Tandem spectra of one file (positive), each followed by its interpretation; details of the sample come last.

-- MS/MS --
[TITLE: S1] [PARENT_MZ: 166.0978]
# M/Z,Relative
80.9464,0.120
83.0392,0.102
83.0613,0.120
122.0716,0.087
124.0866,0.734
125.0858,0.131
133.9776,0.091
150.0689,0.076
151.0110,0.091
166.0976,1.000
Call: Losses from the precursor: C2H2O to 124.0866. Tentative composition C8H12N3O+. This scan alone may not settle the call. RT = 784 s

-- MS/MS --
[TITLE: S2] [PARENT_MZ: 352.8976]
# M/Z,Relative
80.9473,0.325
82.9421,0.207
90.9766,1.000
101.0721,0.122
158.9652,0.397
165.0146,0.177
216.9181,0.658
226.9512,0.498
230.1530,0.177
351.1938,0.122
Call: Reads as inorganic or metal-containing ion. RT = 788 s

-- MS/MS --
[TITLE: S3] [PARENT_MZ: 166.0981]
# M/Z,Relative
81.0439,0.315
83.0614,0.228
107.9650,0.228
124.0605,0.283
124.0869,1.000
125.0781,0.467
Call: Losses from the precursor: C2H2O to 124.0869. RT = 785 s

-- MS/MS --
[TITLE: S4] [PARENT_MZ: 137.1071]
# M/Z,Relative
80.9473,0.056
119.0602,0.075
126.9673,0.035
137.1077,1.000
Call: Likely formula C8H12N2 ([M+H]+, ion C8H13N2+). RT = 789 s

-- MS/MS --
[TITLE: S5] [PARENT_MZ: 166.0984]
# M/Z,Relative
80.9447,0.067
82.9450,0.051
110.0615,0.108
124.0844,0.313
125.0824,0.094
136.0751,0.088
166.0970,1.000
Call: Tentative composition C8H12N3O+. This scan alone may not settle the call. RT = 787 s

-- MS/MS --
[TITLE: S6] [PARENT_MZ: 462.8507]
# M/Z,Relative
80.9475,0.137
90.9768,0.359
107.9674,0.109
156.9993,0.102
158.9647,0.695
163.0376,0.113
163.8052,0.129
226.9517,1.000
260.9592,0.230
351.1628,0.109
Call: Reads as inorganic or metal-containing ion. This scan alone may not settle the call. RT = 783 s

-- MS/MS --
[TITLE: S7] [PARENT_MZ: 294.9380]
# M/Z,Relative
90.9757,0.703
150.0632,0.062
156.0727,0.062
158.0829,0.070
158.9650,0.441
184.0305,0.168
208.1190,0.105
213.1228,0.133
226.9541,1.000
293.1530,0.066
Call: Reads as inorganic or metal-containing ion. RT = 791 s

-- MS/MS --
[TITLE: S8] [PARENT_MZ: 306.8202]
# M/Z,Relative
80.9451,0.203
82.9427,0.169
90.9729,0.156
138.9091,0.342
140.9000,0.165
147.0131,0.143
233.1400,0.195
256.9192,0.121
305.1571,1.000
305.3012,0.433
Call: Reads as inorganic or metal-containing ion. This scan alone may not settle the call. RT = 784 s

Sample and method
MS platform: maXis
Preparation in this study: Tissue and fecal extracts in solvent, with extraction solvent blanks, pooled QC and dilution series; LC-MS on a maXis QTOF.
Run type: pooled QC
Title: CalTech murine model autism study
Keywords: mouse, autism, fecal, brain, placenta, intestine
